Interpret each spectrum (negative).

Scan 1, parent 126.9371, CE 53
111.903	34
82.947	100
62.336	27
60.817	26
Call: Reads as inorganic or metal-containing ion. A better scan would help confirm this. Confidence 0.78. tR 14.2 min.

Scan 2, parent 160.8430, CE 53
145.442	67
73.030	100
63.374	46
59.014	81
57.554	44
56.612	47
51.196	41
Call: Reads as inorganic or metal-containing ion. A better scan would help confirm this. Confidence 0.78. The spectrum may be mixed. tR 14.3 min.

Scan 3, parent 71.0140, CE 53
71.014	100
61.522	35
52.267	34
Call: Best ion formula, uncertain: C3H3O2-. Another ion of the same compound would help confirm this. tR 14.4 min.

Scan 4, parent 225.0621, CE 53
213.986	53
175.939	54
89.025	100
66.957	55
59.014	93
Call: Best ion formula, uncertain: C8H9N4O4-. Another ion of the same compound would help confirm this. Confidence 0.76. tR 14.4 min.
Fragment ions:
- 59.014 C2H3O2-
- 89.025 C3H5O3-

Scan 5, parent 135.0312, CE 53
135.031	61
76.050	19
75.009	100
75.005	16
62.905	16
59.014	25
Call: Best ion formula, uncertain: C5H3N4O-. Another ion of the same compound would help confirm this. The spectrum may be mixed. tR 14.4 min.

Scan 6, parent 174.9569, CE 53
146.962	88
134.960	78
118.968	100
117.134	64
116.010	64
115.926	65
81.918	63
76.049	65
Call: Reads as inorganic or metal-containing ion. Confidence 0.65. tR 14.1 min.

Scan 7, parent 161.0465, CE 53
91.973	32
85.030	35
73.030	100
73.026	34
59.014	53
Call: Best ion formula, uncertain: C7H5N4O-. Another ion of the same compound would help confirm this. Much of the strong signal is not assigned to this ion. tR 14.2 min.

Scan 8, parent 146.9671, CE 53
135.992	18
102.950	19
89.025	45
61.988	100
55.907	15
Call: Reads as inorganic or metal-containing ion. Confidence 0.65. The spectrum may be mixed. tR 14.1 min.

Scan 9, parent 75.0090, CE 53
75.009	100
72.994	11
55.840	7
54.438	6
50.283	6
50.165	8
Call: The ion is C2H3O3-. A better scan would help confirm this. tR 14.2 min.

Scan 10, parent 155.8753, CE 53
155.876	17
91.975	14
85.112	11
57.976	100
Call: Reads as inorganic or metal-containing ion. A better scan would help confirm this. Confidence 0.78. tR 14.3 min.

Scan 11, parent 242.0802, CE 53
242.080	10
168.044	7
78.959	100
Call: Ion C7H17NO6P-, likely [M-H]- of C7H18NO6P; structure open. Likely class: Organic phosphoric acids and derivatives. A better scan would help confirm this. Confidence 0.93. tR 14.2 min.
Structure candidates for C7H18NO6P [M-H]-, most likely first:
- CN(C)CCOP(=O)(O)OCC(O)CO (0.30)
- not listed (0.70)
Fragment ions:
- 78.959 O3P-
- 168.044 C4H11NO4P- (loss of C3H6O2)
- 242.080 precursor

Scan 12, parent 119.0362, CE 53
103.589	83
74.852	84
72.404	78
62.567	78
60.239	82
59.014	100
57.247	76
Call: Best ion formula, uncertain: C5H3N4-. Another ion of the same compound would help confirm this. Much of the strong signal is not assigned to this ion. The spectrum may be mixed. tR 14.3 min.

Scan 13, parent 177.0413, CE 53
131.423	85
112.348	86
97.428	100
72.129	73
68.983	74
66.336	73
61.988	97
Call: Best ion formula, uncertain: C7H5N4O2-. Another ion of the same compound would help confirm this. Much of the strong signal is not assigned to this ion. tR 14.4 min.

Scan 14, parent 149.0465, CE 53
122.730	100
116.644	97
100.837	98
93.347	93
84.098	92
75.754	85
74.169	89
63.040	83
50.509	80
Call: Best ion formula, uncertain: C6H5N4O-. Another ion of the same compound would help confirm this. Much of the strong signal is not assigned to this ion. tR 14.1 min.

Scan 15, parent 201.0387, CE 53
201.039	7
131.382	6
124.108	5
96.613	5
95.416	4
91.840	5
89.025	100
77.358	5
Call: Best ion formula, uncertain: C7H6N4NaO2-. Another ion of the same compound would help confirm this. Confidence 0.87. tR 14.1 min.

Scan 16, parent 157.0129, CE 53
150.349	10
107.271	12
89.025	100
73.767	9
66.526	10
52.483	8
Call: Best ion formula, uncertain: C5H2N4NaO-. Another ion of the same compound would help confirm this. Much of the strong signal is not assigned to this ion. tR 14.4 min.

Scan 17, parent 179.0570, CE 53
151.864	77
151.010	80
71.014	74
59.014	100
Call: Best ion formula, uncertain: C7H7N4O2-. Confidence 0.81. tR 14.3 min.
Fragment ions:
- 59.014 C2H3O2-
- 71.014 C3H3O2-

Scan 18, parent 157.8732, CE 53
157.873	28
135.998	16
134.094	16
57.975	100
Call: Reads as inorganic or metal-containing ion. A better scan would help confirm this. Confidence 0.78. tR 14.3 min.

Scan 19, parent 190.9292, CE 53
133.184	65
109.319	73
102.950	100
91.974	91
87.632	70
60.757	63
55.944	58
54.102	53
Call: Reads as inorganic or metal-containing ion. A better scan would help confirm this. Confidence 0.78. tR 14.1 min.

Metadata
Organism: Rattus norvegicus
Acquired on: Thermo Q Exactive Orbitrap
Study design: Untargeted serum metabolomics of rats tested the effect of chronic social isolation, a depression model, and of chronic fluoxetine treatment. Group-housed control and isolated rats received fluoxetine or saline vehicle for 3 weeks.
Run details: treatment: vehicle (saline); health: control (group housed); material: serum; time: 3 weeks treatment; chromatography: HILIC; SeQuant ZIC-HILIC (150 x 2.1mm,5um)
Title: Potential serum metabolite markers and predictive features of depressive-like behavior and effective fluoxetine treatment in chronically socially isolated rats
